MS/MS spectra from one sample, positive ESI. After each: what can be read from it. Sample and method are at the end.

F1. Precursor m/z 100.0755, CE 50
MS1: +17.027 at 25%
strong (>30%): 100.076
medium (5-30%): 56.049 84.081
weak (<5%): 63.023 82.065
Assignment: Composition C5H10NO+; not identified further. RT 13.3 min.
Ranked candidates for C5H11NO2 [M+H-H2O]+: 5-aminopentanoate, NCCCCC(=O)O, p=30%; something else, p=70%
Assigned peaks: 56.049 = C3H6N+ (loss of C2H4O); 82.065 = C5H8N+ (loss of H2O); 100.076 = C5H10NO+ precursor

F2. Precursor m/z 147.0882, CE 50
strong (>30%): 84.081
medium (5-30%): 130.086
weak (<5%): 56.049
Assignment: Small ions: 130.086 C6H12NO2+, 84.081 C5H10N+. The spectrum may be mixed. RT 13.3 min.

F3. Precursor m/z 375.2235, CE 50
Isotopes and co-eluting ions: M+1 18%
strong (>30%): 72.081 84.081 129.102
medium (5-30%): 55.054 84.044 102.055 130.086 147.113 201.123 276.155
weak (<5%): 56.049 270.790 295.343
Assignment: Ion C16H31N4O6+, likely [M+H]+ of C16H30N4O6; structure open. RT 13.3 min.
Ranked candidates for C16H30N4O6 [M+H]+: Lys-Glu-Val, CC(C)C(NC(=O)C(CCC(=O)O)NC(=O)C(N)CCCCN)C(=O)O, p=30%; Glu-Lys-Val, CC(C)C(NC(=O)C(CCCCN)NC(=O)C(N)CCC(=O)O)C(=O)O, p=4%; something else, p=66%
Assigned peaks: 55.054 = C4H7+; 72.081 = C4H10N+; 84.044 = C4H6NO+; 84.081 = C5H10N+; 102.055 = C4H8NO2+; 129.102 = C6H13N2O+; 130.086 = C6H12NO2+; 147.113 = C6H15N2O2+; 201.123 = C9H17N2O3+; 276.155 = C11H22N3O5+ (loss of C5H9NO)

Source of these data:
Species: Escherichia coli
MS platform: Thermo Orbitrap Exploris 240
Run details: material: culture supernatant; dose: 4x MIC; strain: clinical isolate; time: 2 h
Project: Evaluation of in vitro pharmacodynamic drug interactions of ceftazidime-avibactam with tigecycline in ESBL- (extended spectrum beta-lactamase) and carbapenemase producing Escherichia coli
